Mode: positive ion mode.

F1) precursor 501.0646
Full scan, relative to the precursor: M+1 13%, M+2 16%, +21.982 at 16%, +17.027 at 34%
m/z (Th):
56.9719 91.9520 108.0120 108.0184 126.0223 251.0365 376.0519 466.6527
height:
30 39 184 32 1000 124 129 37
Ranked ion formulas (unconfirmed): C15H21N2O15S+, score 0.08. tR 11.2 min. Energy setting: 53.

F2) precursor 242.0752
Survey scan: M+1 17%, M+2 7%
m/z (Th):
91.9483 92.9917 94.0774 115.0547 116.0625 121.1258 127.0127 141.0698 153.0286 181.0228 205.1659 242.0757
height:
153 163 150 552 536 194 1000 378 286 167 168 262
The ion is C12H15ClNO2+. The selected precursor is its M+2 isotope peak. tR 7.6 min. Energy setting: 53.

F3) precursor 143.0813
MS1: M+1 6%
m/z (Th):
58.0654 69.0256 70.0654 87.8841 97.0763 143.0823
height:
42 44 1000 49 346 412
Ion C6H11N2O2+, likely [M+H]+ of C6H10N2O2; structure open. Class: Carboxylic acids and derivatives. tR 10.6 min. Energy setting: 53.
Peak assignments: 143.0823: C6H11N2O2+ (precursor); 97.0763: C5H9N2+ loss of CH2O2; 70.0654: C4H8N+ loss of C2H3NO2; 58.0654: C3H8N+ loss of C3H3NO2
Possible structures for C6H10N2O2 [M+H]+ (probability): N=CN1CCCC1C(=O)O (in silico), p=14%; 4,5,6,7-tetrahydro-1H-1,3-diazepine-7-carboxylic acid, O=C(O)C1CCCN=CN1, p=4%; 1-methyl-5,6-dihydro-4H-pyrimidine-4-carboxylic acid, CN1C=NC(C(=O)O)CC1, p=3%; none of these, p=79%

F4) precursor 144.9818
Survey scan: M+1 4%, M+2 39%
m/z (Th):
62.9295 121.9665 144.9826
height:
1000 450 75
Reads as inorganic or metal-containing ion. tR 7.9 min. Energy setting: 53.

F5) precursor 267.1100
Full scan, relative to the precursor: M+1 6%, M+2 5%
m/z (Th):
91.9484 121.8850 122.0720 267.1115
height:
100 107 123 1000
The ion is C11H20KN2O3+. Another ion of the same compound would help confirm this. tR 10.9 min. Energy setting: 53.

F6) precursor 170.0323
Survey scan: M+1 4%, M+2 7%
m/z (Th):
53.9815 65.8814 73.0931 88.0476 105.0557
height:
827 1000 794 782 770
Tentative composition C4H9KN3O2+. Another ion of the same compound would help confirm this. Much of the strong signal is not assigned to this ion. tR 11.4 min. Energy setting: 53.

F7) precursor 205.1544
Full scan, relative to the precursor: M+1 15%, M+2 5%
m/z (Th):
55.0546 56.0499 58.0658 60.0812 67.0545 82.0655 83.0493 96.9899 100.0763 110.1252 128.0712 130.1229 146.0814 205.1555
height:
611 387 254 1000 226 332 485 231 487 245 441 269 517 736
Tentative composition C9H21N2O3+. tR 17.0 min. Energy setting: 53.
Peak assignments: 205.1555: C9H21N2O3+ (precursor); 146.0814: C6H12NO3+ loss of C3H9N; 130.1229: C7H16NO+ loss of C2H5NO2; 128.0712: C6H10NO2+ loss of C3H11NO; 100.0763: C5H10NO+; 83.0493: C5H7O+; 82.0655: C5H8N+; 67.0545: C5H7+; 60.0812: C3H10N+; 58.0658: C3H8N+; 56.0499: C3H6N+; 55.0546: C4H7+
Possible structures (probability): 3-Hydroxy-N6,N6,N6-trimethyl-lysine, C[N+](C)(C)CCCC(O)C(N)C(=O)O as [M]+, p=28%; 3-Hydroxy-N6,N6,N6-trimethyl-lysine, C[N+](C)(C)CCCC(O)C(N)C(=O)[O-] as [M+H]+, p=22%; [(5S)-5-amino-5-carboxy-2-hydroxypentyl]-trimethylazanium, C[N+](C)(C)CC(O)CCC(N)C(=O)O as [M]+, p=5%; none of these, p=45%

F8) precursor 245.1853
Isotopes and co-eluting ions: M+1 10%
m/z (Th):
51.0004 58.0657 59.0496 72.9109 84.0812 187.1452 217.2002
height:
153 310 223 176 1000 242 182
Tentative composition C12H25N2O3+. tR 14.4 min. Energy setting: 53.
Peak assignments: 187.1452: C9H19N2O2+ loss of C3H6O; 84.0812: C5H10N+; 59.0496: C3H7O+; 58.0657: C3H8N+

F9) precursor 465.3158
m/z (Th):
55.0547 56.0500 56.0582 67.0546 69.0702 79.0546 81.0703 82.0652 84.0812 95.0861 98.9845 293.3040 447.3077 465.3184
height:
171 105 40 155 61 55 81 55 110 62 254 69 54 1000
Losses from the precursor: H2O to 447.3077. tR 7.9 min. Energy setting: 53.

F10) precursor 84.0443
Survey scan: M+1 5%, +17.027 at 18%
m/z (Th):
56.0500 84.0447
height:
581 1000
Ion C4H6NO+, likely [M+H]+ of C4H5NO; structure open. This scan alone may not settle the call. tR 12.0 min. Energy setting: 53.
Peak assignments: 84.0447: C4H6NO+ (precursor); 56.0500: C3H6N+ loss of CO

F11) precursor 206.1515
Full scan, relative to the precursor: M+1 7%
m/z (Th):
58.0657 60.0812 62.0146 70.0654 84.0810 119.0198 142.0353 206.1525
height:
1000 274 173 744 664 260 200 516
No confident match or formula. tR 18.8 min. Energy setting: 53.

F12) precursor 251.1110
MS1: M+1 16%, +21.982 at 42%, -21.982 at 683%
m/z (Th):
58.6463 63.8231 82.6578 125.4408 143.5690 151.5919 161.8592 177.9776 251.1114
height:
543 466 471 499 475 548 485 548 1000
The ion is C9H16N4NaO3+. Another ion of the same compound would help confirm this. Much of the strong signal is not assigned to this ion. tR 14.5 min. Energy setting: 53.

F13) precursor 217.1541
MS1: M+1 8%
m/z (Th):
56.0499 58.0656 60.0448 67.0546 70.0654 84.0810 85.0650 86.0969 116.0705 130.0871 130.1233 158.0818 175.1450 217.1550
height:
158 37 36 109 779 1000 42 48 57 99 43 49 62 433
Tentatively N2-acetyl,N6,N6-dimethyllysine, CC(=O)NC(CCCCN(C)C)C(=O)O (C10H20N2O3, [M+H]+). Class: Carboxylic acids and derivatives. tR 11.3 min. Energy setting: 53.
Peak assignments: 217.1550: C10H21N2O3+ (precursor); 175.1450: C8H19N2O2+ loss of C2H2O; 158.0818: C7H12NO3+ loss of C3H9N; 130.1233: C7H16NO+ loss of C3H5NO2; 130.0871: C6H12NO2+ loss of C4H9NO; 116.0705: C5H10NO2+; 86.0969: C5H12N+; 85.0650: C5H9O+; 84.0810: C5H10N+; 70.0654: C4H8N+; 67.0546: C5H7+; 56.0499: C3H6N+
Possible structures for C10H20N2O3 [M+H]+ (probability): N2-acetyl,N6,N6-dimethyllysine, CC(=O)NC(CCCCN(C)C)C(=O)O, p=65%; none of these, p=35%

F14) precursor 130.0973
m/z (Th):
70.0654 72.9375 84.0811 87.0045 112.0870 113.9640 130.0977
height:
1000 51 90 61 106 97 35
Ion C5H12N3O+, likely [M+H]+ of C5H11N3O; structure open. tR 8.7 min. Energy setting: 53.
Peak assignments: 130.0977: C5H12N3O+ (precursor); 112.0870: C5H10N3+ loss of H2O; 70.0654: C4H8N+ loss of CH4N2O
Possible structures for C5H11N3O [M+H]+ (probability): 4-guanidinobutanal, N=C(N)NCCCC=O, p=30%; 2-hydroxypyrrolidine-1-carboximidamide, N=C(N)N1CCCC1O, p=15%; none of these, p=55%

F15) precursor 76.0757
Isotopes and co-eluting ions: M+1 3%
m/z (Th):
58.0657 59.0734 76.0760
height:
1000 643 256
Likely Trimethylamine N-oxide, C[N+](C)(C)[O-] (C3H9NO, [M+H]+). Class: Organonitrogen compounds. tR 8.4 min. Energy setting: 53.
Peak assignments: 76.0760: C3H10NO+ (precursor); 58.0657: C3H8N+ loss of H2O
Possible structures for C3H9NO [M+H]+ (probability): Trimethylamine N-oxide, C[N+](C)(C)[O-], p=90%; none of these, p=10%

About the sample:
Organism or sample type: Rattus norvegicus
Mass spectrometer: Thermo Q Exactive Orbitrap
Preparation in this study: Serum (100 µL) extracted with cold methanol/acetone/acetonitrile (1:1:1), dried, reconstituted in methanol/acetonitrile; ZIC-HILIC LC-HRMS on Q Exactive Orbitrap, data-dependent MS2, Compound Discoverer.
This injection: treatment: vehicle (saline); time: 3 weeks treatment; health: control (group housed); material: serum; chromatography: HILIC; SeQuant ZIC-HILIC (150 x 2.1mm,5um)
Project: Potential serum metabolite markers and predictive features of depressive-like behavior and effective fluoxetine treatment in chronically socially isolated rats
